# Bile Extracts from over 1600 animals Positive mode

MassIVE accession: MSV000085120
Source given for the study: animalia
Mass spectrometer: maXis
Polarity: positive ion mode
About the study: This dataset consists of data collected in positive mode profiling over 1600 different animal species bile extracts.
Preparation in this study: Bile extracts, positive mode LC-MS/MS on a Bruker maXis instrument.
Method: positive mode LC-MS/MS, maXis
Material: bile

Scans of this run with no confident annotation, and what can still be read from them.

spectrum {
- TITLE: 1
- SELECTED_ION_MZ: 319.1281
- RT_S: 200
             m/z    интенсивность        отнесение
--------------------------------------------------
         182.097                7       C13H12N+
         198.082               13
         211.087               14     C13H11N2O+
         212.101                8
         213.100               17     C13H13N2O+
         225.067               10 C13H9N2O2+ loss of C3H10O3
         226.074               42
         227.113               10
         228.102                7 C14H14NO2+ loss of C2H5NO3
         229.097               14 C13H13N2O2+ loss of C3H6O3
         240.087               10 C11H14NO5+ loss of C5H5N
         241.044                6
         241.096              100 C14H13N2O2+ loss of C2H6O3
         242.091                9
         255.111               21 C15H15N2O2+ loss of CH2O2 + H2O
         256.095               25 C15H14NO3+ loss of CH5NO2
         257.095               11
         283.106               16 C16H15N2O3+ loss of 2 H2O
}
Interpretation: Ion C16H19N2O5+, likely [M+H]+ of C16H18N2O5; structure open. Confidence 0.90.
Chance of each structure for C16H18N2O5 [M+H]+: C=CC1=C(C)C(O)(C=C2NC(=O)C(CCC(=O)O)=C2C)NC1=O, p=0.09; C=CC1=C(C)C(=O)NC1(O)C=C1NC(=O)C(CCC(=O)O)=C1C, p=0.08; C=CC1=C(C)C(=O)NC1=CC1(O)NC(=O)C(CCC(=O)O)=C1C, p=0.05; none of these, p=0.78

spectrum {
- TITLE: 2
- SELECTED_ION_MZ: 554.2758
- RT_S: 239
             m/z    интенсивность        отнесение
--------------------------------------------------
         148.003              100
         335.233               10
         347.227               14
         365.242               11
         383.254                9
         478.259               10
         482.226               10
         500.176               13
         500.240               92
         501.248               27
         516.212               10
         518.250               48
         519.255               16
         534.220               10
         536.267               34 C26H43NNaO7S+ loss of H2O
         537.268               13
         552.229               17
         554.275               19 C26H45NNaO8S+ precursor
}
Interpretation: Tentatively CC(CC(O)C(=O)NCCS(=O)(=O)O)C1CCC2C3C(O)CC4CC(O)CCC4(C)C3CC(O)C12C or a related isomer (C26H45NO8S, [M+Na]+). Likely class: Steroids and steroid derivatives. Confidence 0.51.
Chance of each structure for C26H45NO8S [M+Na]+: CC(CC(O)C(=O)NCCS(=O)(=O)O)C1CCC2C3C(O)CC4CC(O)CCC4(C)C3CC(O)C12C, p=0.39; CC(CC(O)C(=O)NCCS(=O)(=O)O)C1CC(O)C2C3C(O)CC4CC(O)CCC4(C)C3CCC12C, p=0.05; none of these, p=0.56

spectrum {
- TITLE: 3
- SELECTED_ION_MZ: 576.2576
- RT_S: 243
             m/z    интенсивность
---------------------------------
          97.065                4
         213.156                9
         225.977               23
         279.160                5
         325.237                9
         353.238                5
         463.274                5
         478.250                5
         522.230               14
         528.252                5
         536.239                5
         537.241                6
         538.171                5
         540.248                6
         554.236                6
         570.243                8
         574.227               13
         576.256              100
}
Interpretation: Neutral losses: CH4S to 528.252, 3 H2O to 522.230. No formula scored well. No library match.

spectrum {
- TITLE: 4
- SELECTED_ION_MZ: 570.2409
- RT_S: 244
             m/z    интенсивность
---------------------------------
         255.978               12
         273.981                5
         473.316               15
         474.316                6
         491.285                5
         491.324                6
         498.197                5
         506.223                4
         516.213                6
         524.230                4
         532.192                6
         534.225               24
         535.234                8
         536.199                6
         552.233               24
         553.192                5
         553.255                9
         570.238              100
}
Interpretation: Neutral losses: H2O to 552.233, 3 H2O to 516.213, CH2O2 + H2O to 506.223. No formula scored well. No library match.

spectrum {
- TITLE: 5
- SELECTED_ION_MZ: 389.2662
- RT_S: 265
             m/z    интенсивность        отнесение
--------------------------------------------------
         105.065               10
         133.103               11
         145.100               15        C11H13+
         147.116               16        C11H15+
         157.098                8
         159.116               19        C12H15+
         161.135               11
         171.114               11
         173.132               12        C13H17+
         213.162               29        C16H21+
         227.182                9
         239.177               22        C18H23+
         240.181               11
         253.193               12        C19H25+
         254.203              100
         255.208               56        C19H27+
         256.213                9
         371.256               29 C24H35O3+ loss of H2O
}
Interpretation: The ion is C24H37O4+. Likely class: Steroids and steroid derivatives. A better scan would help confirm this. Confidence 0.98.

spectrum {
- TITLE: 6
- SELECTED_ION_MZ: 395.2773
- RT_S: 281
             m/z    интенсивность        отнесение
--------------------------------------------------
         119.085               13         C9H11+
         133.102               16        C10H13+
         145.102               11        C11H13+
         159.116               17        C12H15+
         161.134               13        C12H17+
         171.117                9        C13H15+
         173.132               15        C13H17+
         175.151               11
         179.106               19      C11H15O2+
         187.148               11        C14H19+
         193.123                8      C12H17O2+
         199.148               18        C15H19+
         233.156               14      C15H21O2+
         281.226               39        C21H29+
         323.236               14 C23H31O+ loss of H8O4
         339.230               18
         341.245              100 C23H33O2+ loss of 3 H2O
         342.248               19
}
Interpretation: Likely Norcholic acid, CC(CC(=O)O)C1CCC2C3C(O)CC4CC(O)CCC4(C)C3CC(O)C12C or a close isomer (C23H38O5, [M+H]+). Likely class: Steroids and steroid derivatives. Confidence 0.77.
Chance of each structure for C23H38O5 [M+H]+: Norcholic acid, CC(CC(=O)O)C1CCC2C3C(O)CC4CC(O)CCC4(C)C3CC(O)C12C, p=0.26; Noravicholic acid, CC(CC(=O)O)C1C(O)CC2C3C(O)CC4CC(O)CCC4(C)C3CCC21C, p=0.20; Norhyocholic acid, CC(CC(=O)O)C1CCC2C3C(O)C(O)C4CC(O)CCC4(C)C3CCC12C, p=0.07; none of these, p=0.47

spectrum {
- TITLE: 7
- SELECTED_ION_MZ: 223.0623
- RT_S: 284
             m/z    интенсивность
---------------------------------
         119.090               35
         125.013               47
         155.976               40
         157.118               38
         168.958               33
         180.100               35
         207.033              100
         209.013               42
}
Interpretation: Reads as siloxane background ion. A better scan would help confirm this. Confidence 0.93.

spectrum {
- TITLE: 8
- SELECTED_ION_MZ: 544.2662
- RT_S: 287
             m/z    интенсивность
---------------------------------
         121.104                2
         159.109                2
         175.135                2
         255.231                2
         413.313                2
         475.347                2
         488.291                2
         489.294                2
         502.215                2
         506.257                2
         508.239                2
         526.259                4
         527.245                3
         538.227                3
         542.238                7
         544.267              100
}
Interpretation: Neutral losses: H2O to 526.259, C3H6 to 502.215. No formula scored well. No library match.

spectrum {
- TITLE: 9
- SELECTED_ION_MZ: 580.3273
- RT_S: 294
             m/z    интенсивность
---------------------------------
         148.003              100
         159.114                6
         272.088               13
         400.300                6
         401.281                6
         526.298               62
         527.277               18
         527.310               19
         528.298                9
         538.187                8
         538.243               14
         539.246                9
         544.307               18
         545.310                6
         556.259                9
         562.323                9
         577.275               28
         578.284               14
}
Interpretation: Ion C29H51NNaO7S+, likely [M+Na]+ of C29H51NO7S; structure open. Likely class: Steroids and steroid derivatives. Confidence 0.76.

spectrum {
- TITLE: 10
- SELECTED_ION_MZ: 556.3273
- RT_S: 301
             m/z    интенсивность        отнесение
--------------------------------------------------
         126.022               23      C2H8NO3S+
         145.099               12
         187.149               25
         201.165               18
         213.163               14        C16H21+
         215.180               13
         236.055               27
         255.209               14        C19H27+
         321.254               24
         349.284               13        C26H37+
         457.325              100 C29H45O4+ loss of H5NO3S
         458.339               38
         475.336               49 C29H47O5+ loss of H3NO2S
         476.319               12 C28H46NO3S+ loss of CH4O4
         502.301               32 C29H44NO4S+ loss of 3 H2O
         504.302               24 C25H46NO7S+ loss of C4H4
         520.315               14
         554.250               18
}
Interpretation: Tentative composition C29H50NO7S+. Confidence 0.54.

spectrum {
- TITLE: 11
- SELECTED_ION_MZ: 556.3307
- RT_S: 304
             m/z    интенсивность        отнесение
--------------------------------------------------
         126.021               56      C2H8NO3S+
         159.117               25        C12H15+
         189.162               21        C14H21+
         201.164               58        C15H21+
         213.166               24
         215.179               29        C16H23+
         236.058              100     C8H14NO5S+
         255.211               25
         264.089               22    C10H18NO5S+
         321.259               90
         322.257               24
         340.151               28
         349.290               30
         377.277               28
         475.333               24
         502.299               83 C29H44NO4S+ loss of 3 H2O
         503.302               39
         520.307               51 C29H46NO5S+ loss of 2 H2O
}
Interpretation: The ion is C29H50NO7S+. Likely class: Steroids and steroid derivatives. A better scan would help confirm this. Confidence 0.98.

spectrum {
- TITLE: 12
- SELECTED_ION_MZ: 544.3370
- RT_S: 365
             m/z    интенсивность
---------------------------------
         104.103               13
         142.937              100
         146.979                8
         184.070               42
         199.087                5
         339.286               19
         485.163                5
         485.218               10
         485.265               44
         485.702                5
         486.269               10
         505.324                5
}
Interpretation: Tentative composition C28H51NO7P+. Some main peaks are unassigned, so the spectrum may be mixed.

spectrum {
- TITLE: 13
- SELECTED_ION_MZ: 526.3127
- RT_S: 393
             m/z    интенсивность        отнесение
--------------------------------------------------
          98.975                6
          98.986                9
         104.105                7       C5H14NO+
         123.117                5         C9H15+
         125.001                8       C2H6O4P+
         135.111                7
         142.936               11
         155.010               25       C3H8O5P+
         173.018                8
         184.039                5      C11H6NO2+
         184.074               33
         185.081                7       C9H13O4+
         320.328                6       C22H42N+
         321.202                5
         341.262               14
         341.297              100
         342.307               37
         354.298               11     C21H40NO3+
}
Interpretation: A weak lead: LPS 18:0, C24H48NO9P, [M+H]+. Confidence 0.55.

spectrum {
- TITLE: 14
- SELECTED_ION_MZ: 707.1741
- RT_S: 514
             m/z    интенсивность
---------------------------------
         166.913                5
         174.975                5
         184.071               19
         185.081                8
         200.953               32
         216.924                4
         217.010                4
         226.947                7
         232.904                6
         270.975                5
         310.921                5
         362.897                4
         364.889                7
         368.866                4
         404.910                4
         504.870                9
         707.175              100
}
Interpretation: Reads as siloxane background ion. A better scan would help confirm this. Confidence 0.86.

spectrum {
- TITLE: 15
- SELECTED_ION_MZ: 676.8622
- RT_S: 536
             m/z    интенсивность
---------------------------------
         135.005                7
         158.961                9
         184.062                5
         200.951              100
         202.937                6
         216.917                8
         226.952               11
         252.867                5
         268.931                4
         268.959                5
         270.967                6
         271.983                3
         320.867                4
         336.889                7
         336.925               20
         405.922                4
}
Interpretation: Reads as inorganic or metal-containing ion. Confidence 0.80.

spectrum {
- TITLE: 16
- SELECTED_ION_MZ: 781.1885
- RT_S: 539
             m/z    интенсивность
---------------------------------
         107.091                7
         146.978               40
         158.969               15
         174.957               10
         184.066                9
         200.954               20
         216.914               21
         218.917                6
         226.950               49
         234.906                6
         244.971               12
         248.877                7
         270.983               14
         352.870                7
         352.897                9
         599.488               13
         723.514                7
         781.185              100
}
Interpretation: Reads as siloxane background ion. A better scan would help confirm this. Confidence 0.91.

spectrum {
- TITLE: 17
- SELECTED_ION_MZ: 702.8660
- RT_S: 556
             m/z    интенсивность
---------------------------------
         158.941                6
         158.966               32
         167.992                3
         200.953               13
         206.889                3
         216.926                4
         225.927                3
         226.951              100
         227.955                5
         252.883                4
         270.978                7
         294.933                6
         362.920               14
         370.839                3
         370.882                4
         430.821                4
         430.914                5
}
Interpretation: Reads as salt cluster ion (C10O10F15Na6+). Confidence 0.64.

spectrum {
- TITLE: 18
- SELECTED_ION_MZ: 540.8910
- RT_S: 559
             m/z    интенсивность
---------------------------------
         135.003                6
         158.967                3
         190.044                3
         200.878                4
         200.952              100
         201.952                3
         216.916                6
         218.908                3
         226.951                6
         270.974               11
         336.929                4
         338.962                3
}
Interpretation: Reads as inorganic or metal-containing ion. Confidence 0.80.

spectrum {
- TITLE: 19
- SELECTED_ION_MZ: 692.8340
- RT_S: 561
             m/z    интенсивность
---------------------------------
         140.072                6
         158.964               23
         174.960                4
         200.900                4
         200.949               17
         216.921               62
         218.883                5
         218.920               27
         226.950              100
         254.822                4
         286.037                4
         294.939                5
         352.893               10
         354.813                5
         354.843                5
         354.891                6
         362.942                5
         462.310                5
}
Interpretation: Reads as inorganic or metal-containing ion. Confidence 0.80.

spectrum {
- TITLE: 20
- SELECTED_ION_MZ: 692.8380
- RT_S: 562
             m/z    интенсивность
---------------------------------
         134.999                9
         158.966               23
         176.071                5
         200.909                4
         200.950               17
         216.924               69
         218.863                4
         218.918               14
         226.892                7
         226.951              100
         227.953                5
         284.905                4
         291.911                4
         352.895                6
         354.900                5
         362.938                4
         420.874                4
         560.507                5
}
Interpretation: Reads as inorganic or metal-containing ion. Confidence 0.80.

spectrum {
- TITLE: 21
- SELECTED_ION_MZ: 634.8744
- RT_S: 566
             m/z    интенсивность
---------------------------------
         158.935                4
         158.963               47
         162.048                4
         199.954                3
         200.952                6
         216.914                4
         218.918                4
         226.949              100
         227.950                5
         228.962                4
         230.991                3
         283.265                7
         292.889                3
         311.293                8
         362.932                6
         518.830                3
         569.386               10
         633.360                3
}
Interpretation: Reads as inorganic or metal-containing ion. Confidence 0.80.

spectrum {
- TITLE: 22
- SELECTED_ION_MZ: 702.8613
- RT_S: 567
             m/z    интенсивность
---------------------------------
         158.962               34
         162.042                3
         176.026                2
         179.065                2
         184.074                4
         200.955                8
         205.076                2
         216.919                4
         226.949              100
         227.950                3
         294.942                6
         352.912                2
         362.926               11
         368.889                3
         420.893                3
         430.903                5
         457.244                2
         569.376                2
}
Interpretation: Reads as salt cluster ion (C7H14O21P2Na9+). Confidence 0.82.

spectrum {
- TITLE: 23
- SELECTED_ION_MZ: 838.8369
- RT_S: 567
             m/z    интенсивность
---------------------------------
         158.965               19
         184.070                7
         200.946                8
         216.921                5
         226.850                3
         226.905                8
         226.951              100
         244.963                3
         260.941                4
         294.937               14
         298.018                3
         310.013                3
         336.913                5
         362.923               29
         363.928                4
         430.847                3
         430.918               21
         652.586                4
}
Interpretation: Reads as salt cluster ion (C12H8O20F6Na11+). Confidence 0.89.

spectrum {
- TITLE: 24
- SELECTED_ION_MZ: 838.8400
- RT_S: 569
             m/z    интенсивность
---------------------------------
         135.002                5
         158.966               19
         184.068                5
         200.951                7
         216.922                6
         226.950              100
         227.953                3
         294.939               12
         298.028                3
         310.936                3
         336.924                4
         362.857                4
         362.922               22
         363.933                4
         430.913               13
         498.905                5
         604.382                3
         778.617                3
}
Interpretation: Reads as salt cluster ion (C12H8O20F6Na11+). Confidence 0.89.

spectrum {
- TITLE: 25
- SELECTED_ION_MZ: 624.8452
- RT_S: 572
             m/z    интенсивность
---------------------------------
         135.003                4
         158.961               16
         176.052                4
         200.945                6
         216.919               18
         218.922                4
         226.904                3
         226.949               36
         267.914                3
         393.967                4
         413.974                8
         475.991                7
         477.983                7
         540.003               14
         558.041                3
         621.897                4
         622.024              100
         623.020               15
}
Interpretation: Reads as inorganic or metal-containing ion. A better scan would help confirm this. Confidence 0.74.
